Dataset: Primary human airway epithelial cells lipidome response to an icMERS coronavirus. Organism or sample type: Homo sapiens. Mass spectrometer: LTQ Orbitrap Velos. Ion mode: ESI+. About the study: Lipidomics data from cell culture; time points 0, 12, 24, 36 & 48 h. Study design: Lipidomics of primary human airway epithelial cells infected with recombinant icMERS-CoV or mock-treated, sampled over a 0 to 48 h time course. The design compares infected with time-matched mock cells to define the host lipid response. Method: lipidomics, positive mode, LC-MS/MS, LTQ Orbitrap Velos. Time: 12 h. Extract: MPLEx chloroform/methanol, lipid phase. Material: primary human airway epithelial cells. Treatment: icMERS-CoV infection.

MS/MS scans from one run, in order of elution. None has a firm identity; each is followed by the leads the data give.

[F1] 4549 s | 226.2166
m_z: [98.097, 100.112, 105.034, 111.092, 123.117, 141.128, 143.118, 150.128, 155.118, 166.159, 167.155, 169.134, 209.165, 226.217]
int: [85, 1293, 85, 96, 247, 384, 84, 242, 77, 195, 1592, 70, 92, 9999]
ann: ["C6H12N+", "C6H14N+", null, null, "C9H15+", "C9H17O+ (C5H11N lost)", null, null, null, "C11H20N+ (C3H8O lost)", null, null, null, "C14H28NO+ precursor"]
Which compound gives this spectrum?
Best ion formula, uncertain: C14H28NO+. This spectrum alone may not be enough to confirm it.

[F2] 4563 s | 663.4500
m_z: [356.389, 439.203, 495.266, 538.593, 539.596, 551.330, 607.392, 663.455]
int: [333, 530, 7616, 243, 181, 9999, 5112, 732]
ann: [null, "C26H32O4P+", "C30H40O4P+", null, null, "C34H48O4P+", "C38H56O4P+ (C4H8 lost)", "C42H64O4P+ precursor"]
Which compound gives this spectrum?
Likely Tris(2,4-di-tert-butylphenyl)phosphate, CC(C)(C)c1ccc(OP(=O)(Oc2ccc(C(C)(C)C)cc2C(C)(C)C)Oc2ccc(C(C)(C)C)cc2C(C)(C)C)c(C(C)(C)C)c1 (C42H63O4P, [M+H]+).
Chance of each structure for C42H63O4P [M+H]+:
- Tris(2,4-di-tert-butylphenyl)phosphate, CC(C)(C)c1ccc(OP(=O)(Oc2ccc(C(C)(C)C)cc2C(C)(C)C)Oc2ccc(C(C)(C)C)cc2C(C)(C)C)c(C(C)(C)C)c1, p=0.80
- tris(3,5-ditert-butylphenyl) phosphate, CC(C)(C)c1cc(OP(=O)(Oc2cc(C(C)(C)C)cc(C(C)(C)C)c2)Oc2cc(C(C)(C)C)cc(C(C)(C)C)c2)cc(C(C)(C)C)c1, p=0.04
- other, p=0.16

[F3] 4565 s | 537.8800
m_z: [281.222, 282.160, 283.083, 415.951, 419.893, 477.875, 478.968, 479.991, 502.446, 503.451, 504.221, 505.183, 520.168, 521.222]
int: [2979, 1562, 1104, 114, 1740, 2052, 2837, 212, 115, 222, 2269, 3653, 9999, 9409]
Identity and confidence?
Reads as inorganic or metal-containing ion. This scan alone may not settle the call.

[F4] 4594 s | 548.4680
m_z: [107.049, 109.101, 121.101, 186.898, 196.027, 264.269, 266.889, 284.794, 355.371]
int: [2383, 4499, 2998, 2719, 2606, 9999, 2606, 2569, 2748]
ann: ["C7H7O+", "C8H13+", "C9H13+", null, null, "C18H34N+", null, null, null]
What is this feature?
Best ion formula, uncertain: C34H62NO4+.

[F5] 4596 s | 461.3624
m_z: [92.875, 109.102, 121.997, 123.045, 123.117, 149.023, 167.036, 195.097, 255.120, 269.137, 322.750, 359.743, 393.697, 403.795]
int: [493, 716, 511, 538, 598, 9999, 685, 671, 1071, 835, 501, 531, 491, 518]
ann: [null, "C8H13+", null, "C7H7O2+", "C9H15+", "C8H5O3+", null, null, null, null, null, null, null, null]
Best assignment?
Ion C29H49O4+, likely [M+H]+ of C29H48O4; structure open. This scan alone may not settle the call.
Chance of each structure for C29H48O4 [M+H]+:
- 1-O-decyl 2-O-undecyl benzene-1,2-dicarboxylate, CCCCCCCCCCCOC(=O)c1ccccc1C(=O)OCCCCCCCCCC, p=0.18
- 2-henicosoxycarbonylbenzoic acid, CCCCCCCCCCCCCCCCCCCCCOC(=O)c1ccccc1C(=O)O, p=0.07
- 1-O-decyl 2-O-(9-methyldecyl) benzene-1,2-dicarboxylate, CCCCCCCCCCOC(=O)c1ccccc1C(=O)OCCCCCCCCC(C)C, p=0.03
- other, p=0.72

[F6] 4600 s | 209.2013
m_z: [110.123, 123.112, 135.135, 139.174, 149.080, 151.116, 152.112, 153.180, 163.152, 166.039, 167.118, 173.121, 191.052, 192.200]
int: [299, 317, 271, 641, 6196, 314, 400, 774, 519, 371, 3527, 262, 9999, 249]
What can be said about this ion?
Composition C13H25N2+; not identified further. This scan alone may not settle the call. Much of the strong signal is not assigned to this ion.

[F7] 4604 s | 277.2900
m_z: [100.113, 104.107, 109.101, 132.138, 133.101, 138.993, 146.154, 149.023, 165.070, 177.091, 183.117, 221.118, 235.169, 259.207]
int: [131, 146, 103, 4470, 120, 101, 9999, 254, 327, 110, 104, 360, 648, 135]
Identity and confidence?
No annotation.

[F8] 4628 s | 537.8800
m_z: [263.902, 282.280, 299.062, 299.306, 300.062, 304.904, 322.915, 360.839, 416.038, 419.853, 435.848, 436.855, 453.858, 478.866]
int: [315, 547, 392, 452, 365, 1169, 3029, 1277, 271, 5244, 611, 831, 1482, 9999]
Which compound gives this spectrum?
Reads as inorganic or metal-containing ion.

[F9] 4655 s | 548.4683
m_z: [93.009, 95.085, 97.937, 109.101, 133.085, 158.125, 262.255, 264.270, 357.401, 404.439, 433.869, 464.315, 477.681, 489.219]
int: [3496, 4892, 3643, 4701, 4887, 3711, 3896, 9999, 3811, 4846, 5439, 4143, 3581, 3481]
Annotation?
Best ion formula, uncertain: C34H62NO4+.

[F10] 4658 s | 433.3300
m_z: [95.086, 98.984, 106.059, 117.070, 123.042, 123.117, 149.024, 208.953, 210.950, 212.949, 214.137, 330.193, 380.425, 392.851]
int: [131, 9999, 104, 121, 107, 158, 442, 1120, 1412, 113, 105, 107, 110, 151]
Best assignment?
Tentative formulas, best first: C25H46NaO4+, score 0.08.

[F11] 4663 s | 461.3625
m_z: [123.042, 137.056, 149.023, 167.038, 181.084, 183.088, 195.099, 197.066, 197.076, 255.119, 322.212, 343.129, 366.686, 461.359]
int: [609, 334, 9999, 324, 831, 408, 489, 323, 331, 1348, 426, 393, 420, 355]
ann: [null, null, "C8H5O3+", null, null, null, null, null, null, null, null, null, null, "C29H49O4+ precursor"]
Annotation?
Ion C29H49O4+, likely [M+H]+ of C29H48O4; structure open.
Chance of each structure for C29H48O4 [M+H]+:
- 1-O-decyl 2-O-undecyl benzene-1,2-dicarboxylate, CCCCCCCCCCCOC(=O)c1ccccc1C(=O)OCCCCCCCCCC, p=0.20
- 2-henicosoxycarbonylbenzoic acid, CCCCCCCCCCCCCCCCCCCCCOC(=O)c1ccccc1C(=O)O, p=0.07
- other, p=0.73

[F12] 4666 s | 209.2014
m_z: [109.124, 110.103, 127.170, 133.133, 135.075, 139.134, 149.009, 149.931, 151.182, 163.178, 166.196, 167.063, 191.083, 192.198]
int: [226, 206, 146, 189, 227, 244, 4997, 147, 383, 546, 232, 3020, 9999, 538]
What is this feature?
Composition C13H25N2+; not identified further. This scan alone may not settle the call. Much of the strong signal is not assigned to this ion.

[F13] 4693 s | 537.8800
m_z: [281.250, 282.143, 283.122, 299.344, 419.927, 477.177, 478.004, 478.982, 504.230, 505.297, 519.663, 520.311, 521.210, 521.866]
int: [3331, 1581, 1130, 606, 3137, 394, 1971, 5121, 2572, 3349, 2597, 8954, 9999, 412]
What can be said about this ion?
Reads as inorganic or metal-containing ion. This scan alone may not settle the call.

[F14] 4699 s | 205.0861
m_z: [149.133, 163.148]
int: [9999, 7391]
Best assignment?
Best ion formula, uncertain: C12H13O3+. This scan alone may not settle the call.

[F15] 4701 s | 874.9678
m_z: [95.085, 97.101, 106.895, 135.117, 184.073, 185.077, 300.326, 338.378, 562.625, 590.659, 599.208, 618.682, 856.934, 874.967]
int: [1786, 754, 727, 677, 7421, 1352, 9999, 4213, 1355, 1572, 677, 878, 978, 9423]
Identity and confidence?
Small ions: 135.117 C10H15+, 97.101 C7H13+, 95.085 C7H11+.

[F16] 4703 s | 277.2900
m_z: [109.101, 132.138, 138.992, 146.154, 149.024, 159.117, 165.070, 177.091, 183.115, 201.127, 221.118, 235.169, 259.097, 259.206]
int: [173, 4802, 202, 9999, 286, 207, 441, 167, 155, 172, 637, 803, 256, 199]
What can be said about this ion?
No confident match or formula.

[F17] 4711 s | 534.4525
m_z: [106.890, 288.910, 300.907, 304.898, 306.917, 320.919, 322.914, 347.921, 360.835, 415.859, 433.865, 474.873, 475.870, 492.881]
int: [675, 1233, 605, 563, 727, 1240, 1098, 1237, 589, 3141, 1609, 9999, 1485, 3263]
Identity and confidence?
Best ion formula, uncertain: C33H60NO4+. This scan alone may not settle the call.

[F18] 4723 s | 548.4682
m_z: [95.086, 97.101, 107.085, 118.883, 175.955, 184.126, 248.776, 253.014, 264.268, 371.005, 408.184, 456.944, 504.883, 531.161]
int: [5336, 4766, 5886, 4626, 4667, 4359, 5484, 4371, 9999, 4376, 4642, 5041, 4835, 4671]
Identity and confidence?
Best ion formula, uncertain: C34H62NO4+. This scan alone may not settle the call.

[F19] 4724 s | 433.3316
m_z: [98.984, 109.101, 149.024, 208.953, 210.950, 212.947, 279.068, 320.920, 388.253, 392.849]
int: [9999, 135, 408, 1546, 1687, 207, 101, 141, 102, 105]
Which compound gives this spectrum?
Best ion formula, uncertain: C27H45O4+. This scan alone may not settle the call. Much of the strong signal is not assigned to this ion.

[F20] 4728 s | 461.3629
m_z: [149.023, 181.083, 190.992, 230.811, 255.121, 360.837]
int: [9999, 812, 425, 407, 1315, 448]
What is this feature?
Tentative formulas, best first: C29H49O4+, score 0.18.

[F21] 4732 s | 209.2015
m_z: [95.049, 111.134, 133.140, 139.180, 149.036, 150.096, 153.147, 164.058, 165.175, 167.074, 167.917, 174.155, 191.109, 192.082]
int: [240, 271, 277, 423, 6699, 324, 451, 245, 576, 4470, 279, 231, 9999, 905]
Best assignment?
Composition C13H25N2+; not identified further. This scan alone may not settle the call. Much of the strong signal is not assigned to this ion.

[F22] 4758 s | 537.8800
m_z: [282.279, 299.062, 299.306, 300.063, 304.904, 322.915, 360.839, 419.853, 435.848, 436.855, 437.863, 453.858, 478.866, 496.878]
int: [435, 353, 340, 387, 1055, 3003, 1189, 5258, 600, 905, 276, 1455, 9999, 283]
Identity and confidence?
Reads as inorganic or metal-containing ion.

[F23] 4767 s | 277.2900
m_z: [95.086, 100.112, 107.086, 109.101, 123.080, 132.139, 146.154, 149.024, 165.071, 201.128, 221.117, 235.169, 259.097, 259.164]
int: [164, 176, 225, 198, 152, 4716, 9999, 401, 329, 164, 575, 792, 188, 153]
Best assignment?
No confident match or formula.

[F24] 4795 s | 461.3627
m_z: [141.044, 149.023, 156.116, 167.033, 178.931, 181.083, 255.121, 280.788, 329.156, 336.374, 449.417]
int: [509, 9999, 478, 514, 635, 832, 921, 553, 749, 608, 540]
ann: [null, "C8H5O3+", null, null, null, null, null, null, null, null, null]
What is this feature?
Best ion formula, uncertain: C29H49O4+. Another ion of the same compound would help confirm this.

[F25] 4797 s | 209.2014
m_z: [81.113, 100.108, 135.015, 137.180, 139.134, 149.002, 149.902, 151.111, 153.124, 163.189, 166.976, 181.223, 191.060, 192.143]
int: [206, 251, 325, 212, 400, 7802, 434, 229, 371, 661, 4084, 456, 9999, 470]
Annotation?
Composition C13H25N2+; not identified further. This scan alone may not settle the call. Much of the strong signal is not assigned to this ion.

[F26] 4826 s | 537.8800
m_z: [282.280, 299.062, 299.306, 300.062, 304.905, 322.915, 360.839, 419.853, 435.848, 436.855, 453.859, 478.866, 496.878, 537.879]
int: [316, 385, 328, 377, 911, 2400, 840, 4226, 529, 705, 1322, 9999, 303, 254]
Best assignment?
Reads as inorganic or metal-containing ion.

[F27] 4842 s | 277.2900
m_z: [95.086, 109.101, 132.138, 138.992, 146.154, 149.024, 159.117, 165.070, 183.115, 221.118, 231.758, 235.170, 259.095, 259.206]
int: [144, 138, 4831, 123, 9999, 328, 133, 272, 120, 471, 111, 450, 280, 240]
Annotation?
Unassigned.

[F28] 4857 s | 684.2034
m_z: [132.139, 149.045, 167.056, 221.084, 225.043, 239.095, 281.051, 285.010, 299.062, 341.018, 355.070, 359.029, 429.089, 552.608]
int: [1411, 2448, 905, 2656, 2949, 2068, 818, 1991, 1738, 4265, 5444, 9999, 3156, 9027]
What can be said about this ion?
Reads as siloxane background ion.

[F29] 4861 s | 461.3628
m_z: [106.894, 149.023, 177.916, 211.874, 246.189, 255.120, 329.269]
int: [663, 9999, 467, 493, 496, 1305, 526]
ann: [null, "C8H5O3+", null, null, null, null, "C19H37O4+"]
What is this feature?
Best ion formula, uncertain: C29H49O4+. Class: Benzene and substituted derivatives.
Chance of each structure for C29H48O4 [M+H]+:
- 1-O-decyl 2-O-undecyl benzene-1,2-dicarboxylate, CCCCCCCCCCCOC(=O)c1ccccc1C(=O)OCCCCCCCCCC, p=0.20
- 1-O-decyl 2-O-(9-methyldecyl) benzene-1,2-dicarboxylate, CCCCCCCCCCOC(=O)c1ccccc1C(=O)OCCCCCCCCC(C)C, p=0.06
- 1-O-hexadecyl 2-O-(3-methylbutyl) benzene-1,2-dicarboxylate, CCCCCCCCCCCCCCCCOC(=O)c1ccccc1C(=O)OCCC(C)C, p=0.04
- 2-O-(8-methylnonyl) 1-O-undecyl benzene-1,2-dicarboxylate, CCCCCCCCCCCOC(=O)c1ccccc1C(=O)OCCCCCCCC(C)C, p=0.04
- 2-O-hexan-3-yl 1-O-pentadecyl benzene-1,2-dicarboxylate, CCCCCCCCCCCCCCCOC(=O)c1ccccc1C(=O)OC(CC)CCC, p=0.03
- other, p=0.63
